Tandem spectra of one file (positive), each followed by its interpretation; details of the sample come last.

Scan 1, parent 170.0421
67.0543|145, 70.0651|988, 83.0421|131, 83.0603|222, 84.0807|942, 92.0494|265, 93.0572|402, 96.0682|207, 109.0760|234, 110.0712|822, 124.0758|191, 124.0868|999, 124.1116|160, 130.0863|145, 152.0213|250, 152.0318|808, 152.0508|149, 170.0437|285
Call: Composition C5H9NNaO4+; not identified further. Observed at 25 s.

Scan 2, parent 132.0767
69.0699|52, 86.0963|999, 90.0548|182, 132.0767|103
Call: Composition C4H10N3O2+; not identified further. Much of the strong signal is not assigned to this ion. Observed at 26 s.

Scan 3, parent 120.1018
53.0389|22, 56.0497|608 C3H6N+ (loss of C2H8O2), 57.0338|40 C3H5O+ (loss of C2H9NO), 58.0653|32, 59.0732|32, 60.0446|46 C2H6NO+ (loss of C3H8O), 60.0810|20, 74.0600|898 C3H8NO+ (loss of C2H6O), 84.0443|34, 91.0541|99, 93.0698|231, 95.0490|27, 102.0549|198, 102.0913|710 C5H12NO+ (loss of H2O), 103.0541|999, 118.0649|23, 120.1016|566 C5H14NO2+ precursor
Call: Composition C5H14NO2+; not identified further. A better scan would help confirm this. Observed at 24 s.

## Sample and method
Organism: Mus musculus
Instrument: Q Exactive
This injection: distance from anus: 15 cm; treatment: uninfected control; method: C8 reverse phase, positive mode, Q Exactive ddMS2; material: small intestine tissue; time: 12 days post infection; health: healthy; setting: ileum
Data set: Mice GIMap Small-Intestine Positive
